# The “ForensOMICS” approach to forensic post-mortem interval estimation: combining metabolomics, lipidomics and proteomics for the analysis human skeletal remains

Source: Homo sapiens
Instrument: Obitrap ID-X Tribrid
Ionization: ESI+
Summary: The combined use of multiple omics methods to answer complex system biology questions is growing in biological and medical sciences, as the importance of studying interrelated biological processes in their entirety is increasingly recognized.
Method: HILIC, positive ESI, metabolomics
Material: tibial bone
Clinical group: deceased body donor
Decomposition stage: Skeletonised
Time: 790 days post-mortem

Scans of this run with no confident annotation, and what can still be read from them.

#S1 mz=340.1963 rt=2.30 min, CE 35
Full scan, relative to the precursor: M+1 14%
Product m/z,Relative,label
86.096,312,C5H12N+
87.044,379,C4H7O2+
89.059,751,C4H9O2+
103.039,1000,C4H7O3+
111.876,137,
133.085,251,C6H13O3+
222.137,148,
240.831,161,
318.933,129,
340.194,278,precursor
Which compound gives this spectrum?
Best ion formula, uncertain: C14H30NO8+.

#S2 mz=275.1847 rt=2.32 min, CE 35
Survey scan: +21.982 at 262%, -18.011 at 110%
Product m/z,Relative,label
81.070,342,C6H9+
95.085,362,C7H11+
105.070,475,C8H9+
107.085,346,C8H11+
119.085,472,C9H11+
135.116,292,C10H15+
161.132,655,C12H17+
197.172,1000,
219.264,332,
221.153,548,C14H21O2+ (loss of 3 H2O)
What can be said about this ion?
Best ion formula, uncertain: C14H27O5+.

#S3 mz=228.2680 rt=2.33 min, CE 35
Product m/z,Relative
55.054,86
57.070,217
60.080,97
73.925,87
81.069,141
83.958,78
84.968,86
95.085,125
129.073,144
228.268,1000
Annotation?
Best ion formula, uncertain: C15H34N+.

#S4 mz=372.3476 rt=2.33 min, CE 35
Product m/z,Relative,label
70.065,38,
89.059,391,
103.075,74,C5H11O2+
133.085,292,
147.101,78,C7H15O3+
156.016,41,
191.128,58,
283.262,1000,C18H35O2+ (loss of C4H11NO)
355.233,116,
372.347,357,precursor
Identity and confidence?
[M]+ of C22H46NO3; a weak lead is 2-hexadecanoyloxyethyl-(2-hydroxyethyl)-dimethylazanium, CCCCCCCCCCCCCCCC(=O)OCC[N+](C)(C)CCO or something close to it. A better scan would help confirm this. The spectrum may be mixed.
Structure candidates for C22H46NO3 [M]+, most likely first: 2-hexadecanoyloxyethyl-(2-hydroxyethyl)-dimethylazanium, CCCCCCCCCCCCCCCC(=O)OCC[N+](C)(C)CCO: 0.64; something else: 0.36

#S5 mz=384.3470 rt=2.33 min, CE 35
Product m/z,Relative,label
70.065,464,C4H8N+
102.091,1000,C5H12NO+
116.070,299,C5H10NO2+
117.091,365,C6H13O2+
128.070,587,C6H10NO2+
170.082,236,
229.154,479,
241.153,231,
334.714,229,
384.347,900,precursor
Which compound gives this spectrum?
The ion is C23H46NO3+. A better scan would help confirm this. The spectrum may be mixed.
Structure candidates for C23H45NO3 [M+H]+, most likely first: Serinolamide A, CCCCCCCCCCCCCC=CCCC(=O)N(C)C(CO)COC: 0.30; something else: 0.70

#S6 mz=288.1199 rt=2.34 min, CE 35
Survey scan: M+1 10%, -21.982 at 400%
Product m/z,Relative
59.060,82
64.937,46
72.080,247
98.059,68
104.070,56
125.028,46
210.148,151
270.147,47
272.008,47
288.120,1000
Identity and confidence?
The ion is C14H19NNaO4+. This ion alone may not settle the call.

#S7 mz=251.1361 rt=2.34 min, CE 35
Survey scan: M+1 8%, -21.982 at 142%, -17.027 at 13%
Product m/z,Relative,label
59.049,450,C3H7O+
68.899,52,
71.004,56,
93.070,72,C7H9+
98.984,485,
118.150,57,
187.123,68,
251.136,1000,precursor
Best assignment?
Best ion formula, uncertain: C11H20N2NaO3+. This ion alone may not settle the call.

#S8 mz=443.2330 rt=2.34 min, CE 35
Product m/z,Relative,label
86.096,729,C5H12N+
132.102,61,C6H14NO2+
143.117,55,C7H15N2O+
189.123,100,C8H17N2O3+
199.764,36,
255.170,142,C13H23N2O3+
312.191,107,
399.170,179,
425.275,87,
443.232,1000,precursor
Best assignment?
Best ion formula, uncertain: C28H31N2O3+. A better scan would help confirm this. The spectrum may be mixed.
Structure candidates for C28H30N2O3 [M+H]+, most likely first: Rhodamine B, CCN(CC)c1ccc2c(-c3ccccc3C(=O)[O-])c3ccc(=[N+](CC)CC)cc-3oc2c1: 0.30; Rhodamine B base, CCN(CC)c1ccc2c(c1)Oc1cc(N(CC)CC)ccc1C21OC(=O)c2ccccc21: 0.05; something else: 0.65

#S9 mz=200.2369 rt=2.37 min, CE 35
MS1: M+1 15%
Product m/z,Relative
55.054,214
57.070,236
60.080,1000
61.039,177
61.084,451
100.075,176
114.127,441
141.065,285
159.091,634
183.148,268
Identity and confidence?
The ion is C13H30N+. Much of the strong signal is not assigned to this ion.

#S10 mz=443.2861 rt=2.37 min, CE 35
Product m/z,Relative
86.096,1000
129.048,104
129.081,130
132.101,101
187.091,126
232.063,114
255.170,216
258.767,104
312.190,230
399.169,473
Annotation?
Formula: undetermined. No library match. The spectrum may be mixed.

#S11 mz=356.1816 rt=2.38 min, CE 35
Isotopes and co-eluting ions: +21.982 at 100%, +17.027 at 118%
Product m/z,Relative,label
70.065,597,C4H8N+
72.080,638,C4H10N+
73.973,91,
86.096,131,C5H12N+
98.060,271,C5H8NO+
116.070,149,C5H10NO2+
129.102,1000,C6H13N2O+
182.081,122,C9H12NO3+
200.090,162,C9H14NO4+
279.721,103,
Annotation?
Best ion formula, uncertain: C16H26N3O6+.

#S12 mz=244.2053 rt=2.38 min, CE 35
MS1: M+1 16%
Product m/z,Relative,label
54.012,16,
72.080,21,C4H10N+
86.096,19,C5H12N+
103.086,15,
142.085,20,
146.813,16,
172.111,49,C12H14N+ (loss of C5H12)
173.119,36,C12H15N+•
234.285,17,
244.205,1000,precursor
Identity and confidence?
C17H26N+; most likely C17H25N as [M+H]+. No structure assigned.
Structure candidates for C17H25N [M+H]+, most likely first: Phencyclidine, c1ccc(C2(N3CCCCC3)CCCCC2)cc1: 0.11; something else: 0.89

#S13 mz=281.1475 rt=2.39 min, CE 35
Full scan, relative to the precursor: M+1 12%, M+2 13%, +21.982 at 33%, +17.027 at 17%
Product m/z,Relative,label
97.039,246,C4H5N2O+
161.107,348,C10H13N2+
179.117,839,C10H15N2O+
203.117,552,C12H15N2O+ (loss of H7NaO3)
221.128,698,C12H17N2O2+ (loss of H5NaO2)
245.128,402,
281.147,1000,precursor
Identity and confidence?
Best ion formula, uncertain: C12H22N2NaO4+. A better scan would help confirm this.

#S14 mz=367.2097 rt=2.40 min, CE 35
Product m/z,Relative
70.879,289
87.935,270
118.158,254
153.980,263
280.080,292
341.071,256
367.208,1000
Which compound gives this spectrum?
Best ion formula, uncertain: C18H32NaO6+. A better scan would help confirm this. Much of the strong signal is not assigned to this ion.

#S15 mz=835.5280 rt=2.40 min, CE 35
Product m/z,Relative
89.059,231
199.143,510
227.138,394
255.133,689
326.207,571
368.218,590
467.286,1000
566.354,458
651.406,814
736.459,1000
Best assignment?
Formula: undetermined. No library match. The spectrum may be mixed.

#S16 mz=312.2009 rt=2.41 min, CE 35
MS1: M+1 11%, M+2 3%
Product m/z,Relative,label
59.049,149,C3H7O+
87.044,1000,C4H7O2+
89.059,724,C4H9O2+
103.075,109,C5H11O2+
131.070,262,C6H11O3+
133.085,405,C6H13O3+
175.096,215,
177.111,65,C8H17O4+
209.138,71,C9H21O5+
312.201,250,precursor
Which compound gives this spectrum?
C13H30NO7+; most likely C13H26O7 as [M+NH4]+. No structure assigned.
Structure candidates for C13H26O7 [M+NH4]+, most likely first: COCCOCCOCCOCCOCCC(=O)OC: 0.29; OCCOCCOCCOCCOCCOCC1CO1: 0.04; COCCOCCOCCOCCOCCOCC=O: 0.04; something else: 0.63

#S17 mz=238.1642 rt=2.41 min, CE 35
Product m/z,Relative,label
58.065,289,
70.065,526,
86.060,215,
89.059,505,C4H9O2+
111.091,596,
121.064,361,C8H9O+
133.085,445,C6H13O3+
139.086,326,
182.128,264,
210.123,1000,
Which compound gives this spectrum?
Best ion formula, uncertain: C10H24NO5+. The spectrum may be mixed.

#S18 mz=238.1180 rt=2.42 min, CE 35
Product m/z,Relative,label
58.065,345,C3H8N+
70.065,700,C4H8N+
86.060,281,C4H8NO+
89.059,448,
111.091,649,C6H11N2+
121.064,528,C8H9O+
133.085,390,
139.086,293,C7H11N2O+ (loss of C4H5NO2)
182.128,369,C9H16N3O+ (loss of C2O2)
210.123,1000,C10H16N3O2+ (loss of CO)
Identity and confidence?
Best ion formula, uncertain: C11H16N3O3+. The spectrum may be mixed.

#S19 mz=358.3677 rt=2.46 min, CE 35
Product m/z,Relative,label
70.065,235,C4H8N+
87.044,180,C4H7O2+
89.059,1000,
103.039,102,
133.085,511,
177.112,103,
195.122,55,
283.174,75,
341.217,166,
358.367,654,precursor
Which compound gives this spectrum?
Best ion formula, uncertain: C22H48NO2+. A better scan would help confirm this. The spectrum may be mixed.

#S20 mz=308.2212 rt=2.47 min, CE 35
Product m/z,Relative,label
61.925,100,
290.176,90,
290.211,441,C18H28NO2+ (loss of H2O)
308.221,1000,precursor
What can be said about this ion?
C18H30NO3+; most likely C18H29NO3 as [M+H]+. No structure assigned.

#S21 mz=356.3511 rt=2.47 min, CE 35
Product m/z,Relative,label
70.065,1000,C4H8N+
72.080,68,C4H10N+
74.060,272,C3H8NO+
86.096,73,C5H12N+
116.070,530,C5H10NO2+
129.102,43,
173.092,95,
215.138,289,
229.154,184,
356.352,467,precursor
Identity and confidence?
Best ion formula, uncertain: C22H46NO2+. The spectrum may be mixed.
Structure candidates for C22H45NO2 [M+H]+, most likely first: n-oleyldiethanolamine, CCCCCCCCC=CCCCCCCCCN(CCO)CCO: 0.43; something else: 0.57

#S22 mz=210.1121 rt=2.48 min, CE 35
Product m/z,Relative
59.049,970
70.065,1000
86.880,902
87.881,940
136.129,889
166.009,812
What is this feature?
The ion is C11H16NO3+. Much of the strong signal is not assigned to this ion.

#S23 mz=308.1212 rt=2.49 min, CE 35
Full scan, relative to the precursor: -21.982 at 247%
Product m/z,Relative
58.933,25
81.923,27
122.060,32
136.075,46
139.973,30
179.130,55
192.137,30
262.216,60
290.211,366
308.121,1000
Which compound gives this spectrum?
The ion is C12H19N3NaO5+. This ion alone may not settle the call.

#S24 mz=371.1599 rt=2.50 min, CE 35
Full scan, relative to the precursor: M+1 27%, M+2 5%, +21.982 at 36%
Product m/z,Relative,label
91.054,47,C7H7+
119.049,65,C8H7O+
120.080,1000,C8H10N+
123.044,125,C7H7O2+
133.085,36,
136.075,512,C8H10NO+
147.043,67,C9H7O2+
162.091,275,C10H12NO+
165.054,419,C9H9O3+
182.081,436,C9H12NO3+
Best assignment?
[M+H]+ of C20H22N2O5; a weak lead is CC(=O)NC(Cc1ccccc1)C(=O)NC(Cc1ccc(O)cc1)C(=O)O or something close to it. Class: Carboxylic acids and derivatives.
Structure candidates for C20H22N2O5 [M+H]+, most likely first: CC(=O)NC(Cc1ccccc1)C(=O)NC(Cc1ccc(O)cc1)C(=O)O: 0.67; something else: 0.33

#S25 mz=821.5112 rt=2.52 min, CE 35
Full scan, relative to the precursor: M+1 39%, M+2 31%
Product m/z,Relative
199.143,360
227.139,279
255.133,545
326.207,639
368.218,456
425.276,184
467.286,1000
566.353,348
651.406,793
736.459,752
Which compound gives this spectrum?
Formula: undetermined. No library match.

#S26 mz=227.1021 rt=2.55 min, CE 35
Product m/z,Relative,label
68.049,124,C4H6N+
70.065,35,
72.080,38,
84.080,77,C5H10N+
86.060,33,
86.096,126,C5H12N+
100.111,61,
113.071,34,
128.070,1000,C6H10NO2+ (loss of C4H5NO2)
181.133,64,
Identity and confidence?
C10H15N2O4+; most likely C10H14N2O4 as [M+H]+. No structure assigned. Class: Carboxylic acids and derivatives. The spectrum may be mixed.

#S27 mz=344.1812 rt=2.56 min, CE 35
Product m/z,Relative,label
86.060,157,C4H8NO+
86.096,85,C5H12N+
89.059,1000,C4H9O2+
114.055,67,C5H8NO2+
128.070,741,C6H10NO2+
133.085,682,C6H13O3+
177.111,163,C8H17O4+
203.102,104,C8H15N2O4+
241.154,175,C12H21N2O3+
327.201,363,
Which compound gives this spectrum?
Best ion formula, uncertain: C15H26N3O6+. The spectrum may be mixed.

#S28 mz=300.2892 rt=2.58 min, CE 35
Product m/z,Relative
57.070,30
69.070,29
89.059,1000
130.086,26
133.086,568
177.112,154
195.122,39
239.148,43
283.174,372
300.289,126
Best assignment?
The ion is C18H38NO2+. The spectrum may be mixed.

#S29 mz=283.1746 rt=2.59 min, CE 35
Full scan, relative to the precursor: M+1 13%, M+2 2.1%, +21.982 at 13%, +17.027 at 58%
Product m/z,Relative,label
70.065,97,
72.080,91,
89.059,1000,C4H9O2+
90.063,303,
125.071,56,
133.085,383,C6H13O3+
134.089,200,
153.138,76,
181.133,173,
239.148,143,C10H23O6+ (loss of C2H4O)
What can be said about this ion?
Best ion formula, uncertain: C12H27O7+. May be an in-source fragment.

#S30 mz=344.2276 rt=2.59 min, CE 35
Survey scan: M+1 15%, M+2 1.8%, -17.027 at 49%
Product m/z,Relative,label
72.080,102,
87.044,43,C4H7O2+
89.059,1000,C4H9O2+
90.063,418,
133.085,560,C6H13O3+
134.089,377,
177.112,102,C8H17O4+
178.115,122,
284.178,55,
328.204,499,
Best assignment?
[M+NH4]+ of C14H30O8; best candidate, uncertain: heptaethylene glycol, OCCOCCOCCOCCOCCOCCOCCO.
Structure candidates for C14H30O8 [M+NH4]+, most likely first: heptaethylene glycol, OCCOCCOCCOCCOCCOCCOCCO: 0.68; something else: 0.32

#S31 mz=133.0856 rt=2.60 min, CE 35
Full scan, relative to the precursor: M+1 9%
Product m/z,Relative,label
78.752,65,
81.787,63,
89.059,1000,C4H9O2+ (loss of C2H4O)
96.919,71,
126.341,66,
Identity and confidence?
The ion is C6H13O3+. May be an in-source fragment.

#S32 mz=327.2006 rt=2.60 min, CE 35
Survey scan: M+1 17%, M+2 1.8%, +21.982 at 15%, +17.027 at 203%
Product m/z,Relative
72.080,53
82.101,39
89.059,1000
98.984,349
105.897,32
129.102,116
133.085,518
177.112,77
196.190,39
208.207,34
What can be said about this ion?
Formula: undetermined. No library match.

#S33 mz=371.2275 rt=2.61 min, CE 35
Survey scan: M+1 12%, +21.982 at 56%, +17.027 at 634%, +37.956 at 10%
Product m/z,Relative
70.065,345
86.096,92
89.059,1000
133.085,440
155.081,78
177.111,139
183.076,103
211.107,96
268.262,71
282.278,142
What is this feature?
Candidate ion formulas, none certain: C17H31N4O5+ (score 0.20, explains 81%). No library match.

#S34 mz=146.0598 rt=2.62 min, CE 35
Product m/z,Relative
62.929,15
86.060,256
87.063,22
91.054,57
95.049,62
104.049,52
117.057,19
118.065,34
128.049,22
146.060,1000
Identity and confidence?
The ion is C9H8NO+.
